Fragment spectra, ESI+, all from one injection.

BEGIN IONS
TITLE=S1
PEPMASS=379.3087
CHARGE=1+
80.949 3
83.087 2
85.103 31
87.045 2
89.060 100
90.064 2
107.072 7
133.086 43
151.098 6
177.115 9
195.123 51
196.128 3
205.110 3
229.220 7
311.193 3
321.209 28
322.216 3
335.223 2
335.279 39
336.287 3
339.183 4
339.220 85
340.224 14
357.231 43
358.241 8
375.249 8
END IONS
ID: Fragments with one fitting formula: 89.060 C4H9O2+, 85.103 C6H13+. Possible markers: 89.060 (polyethylene glycol unit). No confident formula. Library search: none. Observed at 6.8 min.

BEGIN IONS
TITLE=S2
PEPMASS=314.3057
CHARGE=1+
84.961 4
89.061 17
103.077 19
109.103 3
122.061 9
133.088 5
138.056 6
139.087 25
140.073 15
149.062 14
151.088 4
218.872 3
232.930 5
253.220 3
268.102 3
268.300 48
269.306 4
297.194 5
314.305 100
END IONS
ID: Precursor loses CH2O2 to 268.300. Fragments with one fitting formula: 109.103 C8H13+, 89.061 C4H9O2+. Possible markers: 89.061 (polyethylene glycol unit). No confident formula. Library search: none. Observed at 6.3 min.

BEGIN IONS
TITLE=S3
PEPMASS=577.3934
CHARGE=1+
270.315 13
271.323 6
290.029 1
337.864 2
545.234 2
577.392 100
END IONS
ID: The ion is C28H58NaO10+. Another ion of the same compound would help confirm this. Observed at 6.1 min.

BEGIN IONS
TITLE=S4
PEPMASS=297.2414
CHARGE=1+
79.056 20 C6H7+
81.070 72 C6H9+
83.087 19 C6H11+
85.103 54 C6H13+
89.061 28
93.071 23 C7H9+
95.086 92 C7H11+
103.076 39 C5H11O2+
107.087 30 C8H11+
109.103 47 C8H13+
113.098 53 C7H13O+
119.087 20 C9H11+
121.103 32 C9H13+
123.093 55
123.118 21 C9H15+
127.113 29 C8H15O+
133.087 20
133.101 41 C10H13+
135.119 54 C10H15+
151.088 24
186.222 100
232.931 31
247.126 31
250.943 25
261.225 27 C18H29O+
276.159 26
279.232 97 C18H31O2+
280.240 29
END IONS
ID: The ion is C18H33O3+. Confidence 0.98. Observed at 5.7 min.

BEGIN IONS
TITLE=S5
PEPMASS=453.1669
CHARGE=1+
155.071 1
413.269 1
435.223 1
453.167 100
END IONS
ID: Tentative composition C24H30KO6+. Another ion of the same compound would help confirm this. Observed at 5.3 min.

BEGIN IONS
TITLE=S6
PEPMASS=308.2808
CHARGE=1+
83.087 3
85.103 21 C6H13+
89.060 100
90.065 7
107.072 6 C4H11O3+
133.086 28
151.099 73 C6H15O4+
152.102 7
291.253 22 C16H35O4+
292.259 5
END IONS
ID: [M+NH4]+ of C16H34O4; a weak lead is 2-[2-(2-decoxyethoxy)ethoxy]ethanol, CCCCCCCCCCOCCOCCOCCO or something close to it. Likely class: Organooxygen compounds. Confidence 0.56. Observed at 6.1 min.
Candidates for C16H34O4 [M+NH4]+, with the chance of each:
- 2-[2-(2-decoxyethoxy)ethoxy]ethanol, CCCCCCCCCCOCCOCCOCCO, p=56%
- 2-[2-[2-(8-methylnonoxy)ethoxy]ethoxy]ethanol, CC(C)CCCCCCCOCCOCCOCCO, p=11%
- other, p=33%

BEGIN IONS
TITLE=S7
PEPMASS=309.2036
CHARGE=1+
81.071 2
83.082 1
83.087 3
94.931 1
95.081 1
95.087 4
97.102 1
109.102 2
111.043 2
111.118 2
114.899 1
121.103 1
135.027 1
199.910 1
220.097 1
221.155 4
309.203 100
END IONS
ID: Fragments with one fitting formula: 121.103 C9H13+, 111.118 C8H15+, 109.102 C8H13+, 97.102 C7H13+, 95.087 C7H11+, 83.087 C6H11+, 81.071 C6H9+. Ranked ion formulas (unconfirmed): C18H29O4+, score 0.16. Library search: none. Observed at 7.1 min.

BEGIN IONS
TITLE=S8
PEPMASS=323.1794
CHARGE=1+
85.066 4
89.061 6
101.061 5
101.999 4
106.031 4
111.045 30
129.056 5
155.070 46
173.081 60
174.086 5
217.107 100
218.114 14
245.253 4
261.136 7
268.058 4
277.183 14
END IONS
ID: Fragments with one fitting formula: 89.061 C4H9O2+. Ranked ion formulas (unconfirmed): C13H27N2O7+, score 0.13. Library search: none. Observed at 5.9 min.

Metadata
Species: Homo sapiens
Instrument: Q Exactive
Preparation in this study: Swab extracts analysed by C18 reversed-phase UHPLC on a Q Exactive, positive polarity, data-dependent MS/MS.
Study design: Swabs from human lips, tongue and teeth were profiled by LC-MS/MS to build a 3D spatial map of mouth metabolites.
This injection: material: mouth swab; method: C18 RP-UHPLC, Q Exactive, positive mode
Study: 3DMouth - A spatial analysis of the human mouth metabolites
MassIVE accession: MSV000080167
